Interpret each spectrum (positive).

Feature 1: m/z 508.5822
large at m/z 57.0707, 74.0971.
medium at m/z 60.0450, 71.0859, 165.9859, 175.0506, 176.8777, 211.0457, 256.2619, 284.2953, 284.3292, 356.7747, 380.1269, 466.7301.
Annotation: Tentative formulas, best first: C35H74N+ (34% of fragment height). Small ions: 74.0971 C4H12N+, 71.0859 C5H11+, 60.0450 C2H6NO+, 57.0707 C4H9+. tR 12.7 min.

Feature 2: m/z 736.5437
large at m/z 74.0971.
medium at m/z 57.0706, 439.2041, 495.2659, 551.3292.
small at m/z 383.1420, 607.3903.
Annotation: Small ions: 74.0971 C4H12N+, 57.0706 C4H9+. tR 12.8 min.

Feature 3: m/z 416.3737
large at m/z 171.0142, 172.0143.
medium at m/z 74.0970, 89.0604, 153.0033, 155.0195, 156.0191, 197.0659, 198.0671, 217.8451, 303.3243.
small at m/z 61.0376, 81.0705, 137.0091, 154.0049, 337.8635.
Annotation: Best ion formula, uncertain: C24H50NO4+. Some main peaks are unassigned, so the spectrum may be mixed. tR 13.0 min.

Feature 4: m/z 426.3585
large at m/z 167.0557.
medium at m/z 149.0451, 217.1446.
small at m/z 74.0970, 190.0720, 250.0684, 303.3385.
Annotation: Likely siloxane background ion. tR 13.0 min.

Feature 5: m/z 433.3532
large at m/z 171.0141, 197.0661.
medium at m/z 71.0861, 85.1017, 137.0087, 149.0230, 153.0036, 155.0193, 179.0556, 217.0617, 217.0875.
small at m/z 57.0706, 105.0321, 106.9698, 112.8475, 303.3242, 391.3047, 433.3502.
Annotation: Small ions: 85.1017 C6H13+, 71.0861 C5H11+. tR 13.1 min.

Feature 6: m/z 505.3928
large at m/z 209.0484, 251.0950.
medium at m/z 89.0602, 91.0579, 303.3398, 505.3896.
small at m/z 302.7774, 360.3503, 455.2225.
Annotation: Tentative formulas, best first: C28H57O5S+ (70% of fragment height). Small ions: 89.0602 C4H9O2+. tR 13.2 min.

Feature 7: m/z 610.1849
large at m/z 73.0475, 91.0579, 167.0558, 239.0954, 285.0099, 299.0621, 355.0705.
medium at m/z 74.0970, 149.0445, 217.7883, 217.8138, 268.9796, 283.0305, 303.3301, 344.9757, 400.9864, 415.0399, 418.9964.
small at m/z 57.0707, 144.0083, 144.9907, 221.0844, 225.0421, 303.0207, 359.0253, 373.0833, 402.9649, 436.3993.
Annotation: Likely siloxane background ion. tR 13.2 min.

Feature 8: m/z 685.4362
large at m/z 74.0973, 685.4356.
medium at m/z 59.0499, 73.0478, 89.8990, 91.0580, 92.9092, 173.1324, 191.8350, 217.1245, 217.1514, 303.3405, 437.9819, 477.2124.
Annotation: The ion is C42H63NaO4P+. This ion alone may not settle the call. tR 13.3 min.

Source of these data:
Mass spectrometer: Q Exactive HF
Preparation in this study: Methanol extract or standards injected on Kinetex C18 micro-flow column (150x1 mm) with water/acetonitrile 0.1% formic acid gradient; post-column ammonium acetate make-up and chymotrypsin infusion; Q Exactive HF, positive mode.
Run type: pooled QC
Data set: Native Metabolomics - Chymotrypsin Binding Validation Experiments
Tags: Native Metabolomics, Protease Binder, Protein-Metabolite Interaction
Accession: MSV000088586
